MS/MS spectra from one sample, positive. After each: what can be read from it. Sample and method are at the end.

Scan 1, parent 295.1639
m/z 70.066 (15)(C4H8N+) m/z 72.081 (9)(C4H10N+) m/z 84.045 (6)(C4H6NO+)
m/z 84.081 (9)(C5H10N+) m/z 86.097 (100)(C5H12N+) m/z 120.081 (12)(C8H10N+ (C7H13NO4 lost))
m/z 129.102 (7)(C6H13N2O+ (C9H10O3 lost)) m/z 136.076 (7)(C8H10NO+ (C7H13NO3 lost)) m/z 166.086 (4)(C9H12NO2+ (C6H11NO2 lost))
m/z 182.081 (12)(C9H12NO3+ (C6H11NO lost))
What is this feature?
Likely H-Leu-Tyr-OH, CC(C)CC(N)C(=O)NC(Cc1ccc(O)cc1)C(=O)O or a close isomer (C15H22N2O4, [M+H]+). Likely class: Carboxylic acids and derivatives. Confidence 0.84. tR 1.2 min.
Candidates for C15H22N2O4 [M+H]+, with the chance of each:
  Ile-Tyr, CCC(C)C(N)C(=O)NC(Cc1ccc(O)cc1)C(=O)O (0.27)
  H-Leu-Tyr-OH, CC(C)CC(N)C(=O)NC(Cc1ccc(O)cc1)C(=O)O (0.11)
  none of these (0.62)

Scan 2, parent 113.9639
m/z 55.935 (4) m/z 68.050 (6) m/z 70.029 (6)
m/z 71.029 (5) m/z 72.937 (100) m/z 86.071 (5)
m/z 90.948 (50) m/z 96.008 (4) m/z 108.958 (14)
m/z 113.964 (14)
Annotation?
Probably not a sample metabolite as such: iron adduct ion, FeC2H4NO+. Confidence 0.97. tR 1.2 min.

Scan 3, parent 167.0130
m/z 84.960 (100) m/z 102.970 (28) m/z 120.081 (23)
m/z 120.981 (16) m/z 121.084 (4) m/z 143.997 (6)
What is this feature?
Probably not a sample metabolite as such: calcium adduct ion, CaC5H7N2O2+. Confidence 0.86. tR 1.3 min.

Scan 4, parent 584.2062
m/z 70.066 (10)(C4H8N+) m/z 72.081 (7)(C4H10N+) m/z 118.032 (10)(C4H8NOS+)
m/z 147.059 (64)(C5H11N2OS+) m/z 149.074 (11)(C5H13N2OS+) m/z 177.033 (9)
m/z 202.805 (7) m/z 231.044 (24) m/z 325.101 (100)
m/z 451.185 (7)
Annotation?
Best ion formula, uncertain: C21H38N5O10S2+. Confidence 0.59. tR 1.3 min.
Candidates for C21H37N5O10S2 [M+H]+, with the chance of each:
  CC(C)(CO)C(O)C(=O)NCCC(=O)NCCSSCC(NC(=O)CCC(N)C(=O)O)C(=O)NCC(=O)O (in silico) (0.20)
  none of these (0.80)

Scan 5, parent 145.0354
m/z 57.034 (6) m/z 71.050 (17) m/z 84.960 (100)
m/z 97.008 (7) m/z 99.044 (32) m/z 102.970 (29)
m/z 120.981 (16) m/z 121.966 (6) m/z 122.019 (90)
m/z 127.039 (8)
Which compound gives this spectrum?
Small ions: 99.044 C5H7O2+, 71.050 C4H7O+. Formula: undetermined. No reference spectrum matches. tR 1.3 min.

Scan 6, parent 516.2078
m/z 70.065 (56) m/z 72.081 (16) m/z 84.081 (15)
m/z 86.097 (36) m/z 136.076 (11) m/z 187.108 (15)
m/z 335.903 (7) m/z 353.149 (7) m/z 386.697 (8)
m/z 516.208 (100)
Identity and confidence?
Small ions: 136.076 C8H10NO+, 86.097 C5H12N+, 84.081 C5H10N+, 72.081 C4H10N+, 70.065 C4H8N+. Commonly read as 136.076 (tyrosine immonium), 86.097 (leucine or isoleucine immonium), 84.081 (lysine or pipecolate immonium), though other structures fit. Formula: undetermined. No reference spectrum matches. tR 1.3 min.

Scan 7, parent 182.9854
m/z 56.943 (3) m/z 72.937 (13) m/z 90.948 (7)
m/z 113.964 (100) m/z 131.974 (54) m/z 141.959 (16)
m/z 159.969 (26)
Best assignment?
Reads as inorganic or metal-containing ion. Confidence 0.80. tR 1.3 min.

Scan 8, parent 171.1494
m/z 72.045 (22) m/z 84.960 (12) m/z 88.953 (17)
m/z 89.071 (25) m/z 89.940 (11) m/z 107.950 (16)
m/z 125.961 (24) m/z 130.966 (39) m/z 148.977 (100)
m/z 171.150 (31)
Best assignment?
Best ion formula, uncertain: C9H19N2O+. Some main peaks are unassigned, so the spectrum may be mixed. tR 1.3 min.

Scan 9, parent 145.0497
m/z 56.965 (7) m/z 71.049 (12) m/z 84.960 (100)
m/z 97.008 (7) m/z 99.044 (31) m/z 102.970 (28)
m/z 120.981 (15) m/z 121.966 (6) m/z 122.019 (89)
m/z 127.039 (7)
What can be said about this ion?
Best ion formula, uncertain: C6H9O4+. Possibly formed in the source. Some main peaks are unassigned, so the spectrum may be mixed. tR 1.3 min.

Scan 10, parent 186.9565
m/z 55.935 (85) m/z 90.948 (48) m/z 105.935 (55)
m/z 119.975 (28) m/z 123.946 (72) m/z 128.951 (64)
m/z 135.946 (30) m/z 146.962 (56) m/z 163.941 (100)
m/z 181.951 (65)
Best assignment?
Reads as inorganic or metal-containing ion. Confidence 0.80. tR 1.4 min.

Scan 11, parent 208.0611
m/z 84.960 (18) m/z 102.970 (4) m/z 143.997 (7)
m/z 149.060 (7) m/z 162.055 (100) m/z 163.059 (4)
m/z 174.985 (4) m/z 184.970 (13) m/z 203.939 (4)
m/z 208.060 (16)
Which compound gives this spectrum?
Probably not a sample metabolite as such: calcium adduct ion, CaC4H14N3O4+. Confidence 0.60. tR 1.4 min.

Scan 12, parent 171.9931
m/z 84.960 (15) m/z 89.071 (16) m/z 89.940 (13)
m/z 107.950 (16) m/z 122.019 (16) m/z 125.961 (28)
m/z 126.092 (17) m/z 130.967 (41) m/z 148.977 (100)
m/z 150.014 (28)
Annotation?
Reads as inorganic or metal-containing ion. Confidence 0.80. tR 1.4 min.

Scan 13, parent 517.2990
m/z 70.066 (15)(C4H8N+) m/z 72.081 (17)(C4H10N+) m/z 86.097 (100)(C5H12N+)
m/z 130.050 (13)(C5H8NO3+) m/z 141.066 (10)(C6H9N2O2+) m/z 147.077 (39)(C5H11N2O3+)
m/z 246.145 (16)(C10H20N3O4+) m/z 254.150 (45)(C12H20N3O3+) m/z 272.161 (17)(C12H22N3O4+)
m/z 343.235 (11)(C16H31N4O4+ (C6H10N2O4 lost))
Which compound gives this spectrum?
Best ion formula, uncertain: C22H41N6O8+. Likely class: Carboxylic acids and derivatives. Confidence 0.73. tR 1.4 min.

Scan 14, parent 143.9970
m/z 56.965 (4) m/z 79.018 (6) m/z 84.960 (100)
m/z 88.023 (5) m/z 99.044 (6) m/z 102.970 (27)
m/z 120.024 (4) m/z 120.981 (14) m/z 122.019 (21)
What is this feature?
Reads as inorganic or metal-containing ion. Confidence 0.80. tR 1.5 min.

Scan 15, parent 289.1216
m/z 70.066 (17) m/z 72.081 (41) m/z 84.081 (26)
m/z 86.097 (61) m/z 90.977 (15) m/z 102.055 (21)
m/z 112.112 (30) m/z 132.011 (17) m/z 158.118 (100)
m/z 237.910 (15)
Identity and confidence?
Small ions: 158.118 C8H16NO2+, 112.112 C7H14N+, 102.055 C4H8NO2+, 86.097 C5H12N+, 84.081 C5H10N+, 72.081 C4H10N+, 70.066 C4H8N+. Commonly read as 86.097 (leucine or isoleucine immonium), 84.081 (lysine or pipecolate immonium), 70.066 (proline immonium), though other structures fit. Tentative formulas, best first: C12H21N2O4S+, score 0.46. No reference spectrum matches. tR 1.5 min.

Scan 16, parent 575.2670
m/z 70.065 (24)(C4H8N+) m/z 72.081 (25)(C4H10N+) m/z 84.045 (60)(C4H6NO+)
m/z 86.097 (26)(C5H12N+) m/z 101.071 (100)(C4H9N2O+) m/z 132.102 (27)(C6H14NO2+)
m/z 199.072 (12)(C8H11N2O4+) m/z 227.066 (47)(C9H11N2O5+) m/z 244.094 (26)(C9H14N3O5+)
m/z 355.126 (39)(C14H19N4O7+)
Which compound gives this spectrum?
Likely formula C23H38N6O11 ([M+H]+, ion C23H39N6O11+). Confidence 0.82. tR 1.5 min.

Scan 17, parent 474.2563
m/z 70.065 (39)(C4H8N+) m/z 72.081 (47)(C4H10N+) m/z 84.045 (16)(C4H6NO+)
m/z 84.081 (9)(C5H10N+) m/z 86.097 (100)(C5H12N+) m/z 129.102 (21)(C6H13N2O+)
m/z 131.118 (20)(C6H15N2O+) m/z 201.087 (9)(C8H13N2O4+) m/z 242.150 (8)(C11H20N3O3+)
m/z 243.134 (7)(C11H19N2O4+)
Identity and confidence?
Likely formula C20H35N5O8 ([M+H]+, ion C20H36N5O8+). Confidence 0.73. tR 1.5 min.

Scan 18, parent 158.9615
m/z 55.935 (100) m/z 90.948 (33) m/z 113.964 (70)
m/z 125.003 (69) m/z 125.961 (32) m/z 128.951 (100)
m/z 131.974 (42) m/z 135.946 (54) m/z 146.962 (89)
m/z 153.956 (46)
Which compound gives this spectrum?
Reads as inorganic or metal-containing ion. Confidence 0.80. tR 1.5 min.

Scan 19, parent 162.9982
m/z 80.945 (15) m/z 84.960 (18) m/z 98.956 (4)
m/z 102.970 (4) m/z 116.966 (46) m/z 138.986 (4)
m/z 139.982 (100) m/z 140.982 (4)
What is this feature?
Reads as inorganic or metal-containing ion. A better scan would help confirm this. Confidence 0.78. tR 1.5 min.

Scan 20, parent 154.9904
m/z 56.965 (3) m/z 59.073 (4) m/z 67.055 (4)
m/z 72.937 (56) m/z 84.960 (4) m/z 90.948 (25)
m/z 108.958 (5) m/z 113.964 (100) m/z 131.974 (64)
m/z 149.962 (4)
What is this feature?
Reads as inorganic or metal-containing ion. Confidence 0.80. tR 1.5 min.

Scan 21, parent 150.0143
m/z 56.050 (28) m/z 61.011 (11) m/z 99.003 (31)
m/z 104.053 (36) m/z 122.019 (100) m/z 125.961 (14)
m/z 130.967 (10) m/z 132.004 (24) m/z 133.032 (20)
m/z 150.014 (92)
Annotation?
Precursor loses H2O to 132.004, CO to 122.019. Formula: undetermined. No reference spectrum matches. tR 1.5 min.

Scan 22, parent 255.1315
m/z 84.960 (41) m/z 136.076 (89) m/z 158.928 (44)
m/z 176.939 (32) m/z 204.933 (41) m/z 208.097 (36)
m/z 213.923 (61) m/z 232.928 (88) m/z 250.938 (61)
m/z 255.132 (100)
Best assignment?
Composition C10H20N2NaO4+; not identified further. This ion alone may not settle the call. Some main peaks are unassigned, so the spectrum may be mixed. tR 1.6 min.

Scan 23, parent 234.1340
m/z 60.045 (13)(C2H6NO+ (C8H14O4 lost)) m/z 86.097 (40)(C5H12N+ (C5H8O5 lost)) m/z 104.071 (100)(C4H10NO2+ (C6H10O3 lost))
m/z 146.118 (28)(C7H16NO2+ (C3H4O3 lost)) m/z 173.129 (20) m/z 193.931 (15)
m/z 210.951 (16) m/z 211.941 (15) m/z 216.123 (11)(C10H18NO4+ (H2O lost))
m/z 234.133 (11)(C10H20NO5+ precursor)
Which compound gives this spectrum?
Likely formula C10H19NO5 ([M+H]+, ion C10H20NO5+). Likely class: Carboxylic acids and derivatives. A better scan would help confirm this. Confidence 0.90. tR 1.6 min.
Candidates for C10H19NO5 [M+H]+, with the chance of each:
  Methyl pantothenate, COC(=O)CCNC(=O)C(O)C(C)(C)CO (0.50)
  none of these (0.50)

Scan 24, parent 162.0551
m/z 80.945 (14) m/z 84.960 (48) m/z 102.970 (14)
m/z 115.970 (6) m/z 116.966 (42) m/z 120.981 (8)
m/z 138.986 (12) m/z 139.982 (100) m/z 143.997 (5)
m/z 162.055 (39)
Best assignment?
Probably not a sample metabolite as such: magnesium adduct ion, MgC3H12N3OS+. Confidence 0.56. tR 1.6 min.

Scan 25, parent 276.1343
m/z 70.065 (13)(C4H8N+) m/z 72.081 (9)(C4H10N+) m/z 84.081 (10)(C5H10N+ (C9H8N2O3 lost))
m/z 86.097 (20)(C5H12N+ (C9H6N2O3 lost)) m/z 99.055 (9)(C4H7N2O+ (C10H11NO2 lost)) m/z 120.081 (19)(C8H10N+ (C6H8N2O3 lost))
m/z 129.102 (11)(C6H13N2O+ (C8H5NO2 lost)) m/z 146.027 (11) m/z 188.071 (100)(C11H10NO2+ (C3H8N2O lost))
m/z 205.097 (48)(C11H13N2O2+ (C3H5NO lost))
What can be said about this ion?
Tentatively Alanyl-tryptophan, CC(N)C(=O)NC(Cc1c[nH]c2ccccc12)C(=O)O or a related isomer (C14H17N3O3, [M+H]+). Likely class: Carboxylic acids and derivatives. Confidence 0.70. tR 1.6 min.
Candidates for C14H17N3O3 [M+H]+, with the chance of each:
  Alanyl-tryptophan, CC(N)C(=O)NC(Cc1c[nH]c2ccccc12)C(=O)O (0.70)
  none of these (0.30)

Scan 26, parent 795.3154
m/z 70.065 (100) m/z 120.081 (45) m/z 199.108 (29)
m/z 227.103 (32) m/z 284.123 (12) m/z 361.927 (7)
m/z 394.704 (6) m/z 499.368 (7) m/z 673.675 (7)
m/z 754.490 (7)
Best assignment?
Small ions: 120.081 C8H10N+, 70.065 C4H8N+. Commonly read as 120.081 (phenylalanine immonium), 70.065 (proline immonium), though other structures fit. Formula: undetermined. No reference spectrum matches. tR 1.6 min.

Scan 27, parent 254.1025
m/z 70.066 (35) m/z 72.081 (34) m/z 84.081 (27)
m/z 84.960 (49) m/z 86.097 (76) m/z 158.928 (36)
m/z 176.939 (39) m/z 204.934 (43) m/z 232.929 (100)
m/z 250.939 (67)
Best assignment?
Composition C12H16NO5+; not identified further. A better scan would help confirm this. Some main peaks are unassigned, so the spectrum may be mixed. tR 1.6 min.

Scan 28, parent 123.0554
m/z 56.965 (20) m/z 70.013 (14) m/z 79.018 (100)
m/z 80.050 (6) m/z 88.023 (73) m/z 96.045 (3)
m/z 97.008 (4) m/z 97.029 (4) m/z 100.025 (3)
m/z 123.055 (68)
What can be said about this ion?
Likely formula C6H6N2O ([M+H]+, ion C6H7N2O+). tR 1.7 min.

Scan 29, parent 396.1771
m/z 70.066 (36)(C4H8N+) m/z 74.060 (34)(C3H8NO+) m/z 86.097 (51)(C5H12N+)
m/z 120.081 (31)(C8H10N+) m/z 129.102 (23)(C6H13N2O+) m/z 140.071 (38)(C7H10NO2+)
m/z 168.066 (32)(C8H10NO3+) m/z 185.092 (21)(C8H13N2O3+) m/z 203.103 (100)(C8H15N2O4+ (C10H11NO3 lost))
m/z 231.097 (59)(C9H15N2O5+ (C9H11NO2 lost))
What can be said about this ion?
Tentatively Thr-Glu-Phe, CC(O)C(N)C(=O)NC(CCC(=O)O)C(=O)NC(Cc1ccccc1)C(=O)O or a related isomer (C18H25N3O7, [M+H]+). Likely class: Carboxylic acids and derivatives. Confidence 0.68. tR 1.7 min.
Candidates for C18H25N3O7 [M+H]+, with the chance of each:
  Thr-Glu-Phe, CC(O)C(N)C(=O)NC(CCC(=O)O)C(=O)NC(Cc1ccccc1)C(=O)O (0.68)
  Glu-Thr-Phe, CC(O)C(NC(=O)C(N)CCC(=O)O)C(=O)NC(Cc1ccccc1)C(=O)O (0.07)
  none of these (0.25)

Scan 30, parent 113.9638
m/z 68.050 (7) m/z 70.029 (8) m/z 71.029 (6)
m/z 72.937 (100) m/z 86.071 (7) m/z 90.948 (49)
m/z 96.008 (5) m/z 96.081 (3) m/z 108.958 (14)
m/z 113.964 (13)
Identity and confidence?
Probably not a sample metabolite as such: iron adduct ion, FeC2H4NO+. Confidence 0.97. tR 1.7 min.
